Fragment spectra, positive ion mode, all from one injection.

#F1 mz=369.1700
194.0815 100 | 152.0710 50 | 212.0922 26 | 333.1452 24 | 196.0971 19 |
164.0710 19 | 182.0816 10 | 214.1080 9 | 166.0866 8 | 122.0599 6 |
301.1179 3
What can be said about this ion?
Small ions: 152.0710 C8H10NO2+, 122.0599 C7H8NO+. No confident formula. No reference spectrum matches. RT = 92 s

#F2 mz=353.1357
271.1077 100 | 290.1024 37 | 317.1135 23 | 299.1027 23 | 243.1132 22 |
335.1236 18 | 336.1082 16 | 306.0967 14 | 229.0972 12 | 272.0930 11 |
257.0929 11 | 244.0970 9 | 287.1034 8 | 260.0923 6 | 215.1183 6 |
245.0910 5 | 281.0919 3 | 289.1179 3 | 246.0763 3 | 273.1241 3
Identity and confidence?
C16H21N2O7+; most likely C16H20N2O7 as [M+H]+. No structure assigned. Estimated probability 0.79. RT = 92 s.
Peaks: 336.1082: C16H18NO7+ loss of NH3; 335.1236: C16H19N2O6+ loss of H2O; 317.1135: C16H17N2O5+ loss of 2 H2O; 306.0967: C15H16NO6+ loss of CH5NO; 299.1027: C16H15N2O4+ loss of 3 H2O; 290.1024: C15H16NO5+ loss of CH5NO2; 287.1034: C15H15N2O4+ loss of CH6O3; 272.0930: C15H14NO4+ loss of CH7NO3; 271.1077: C15H15N2O3+ loss of CH6O4; 260.0923: C14H14NO4+ loss of C2H7NO3; 257.0929: C14H13N2O3+ loss of C2H8O4; 244.0970: C14H14NO3+ loss of C2H7NO4; 243.1132: C14H15N2O2+ loss of C2H6O5; 229.0972: C13H13N2O2+ loss of C3H8O5; 215.1183: C13H15N2O+ loss of C3H6O6

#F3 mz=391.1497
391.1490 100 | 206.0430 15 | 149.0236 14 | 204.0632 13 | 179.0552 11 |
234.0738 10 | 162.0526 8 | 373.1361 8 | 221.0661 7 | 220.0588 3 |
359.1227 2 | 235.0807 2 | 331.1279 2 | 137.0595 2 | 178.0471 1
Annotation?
Neutral losses: CH4O to 359.1227, C2H4O2 to 331.1279. Candidate ion formulas, none certain: C15H29NaO8P+, score 0.56; C19H23N2O7+, score 0.44. If right, neutral C15H29O8P, [M+Na]+. If C15H29NaO8P+: fragment formulas: 359.1227 C14H25NaO7P+, 331.1279 C13H25NaO6P+, 149.0236 C8H5O3+, 137.0595 C8H9O2+. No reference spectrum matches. RT = 94 s

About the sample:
Source: Cucumis melo (melon)
Acquired on: Q Exactive
Treatment: Bacillus subtilis 3610 alone
Time: 5 days
Material: leaves
Dataset: bacterized leaves
Tags: Leaves changes after bacterization
MassIVE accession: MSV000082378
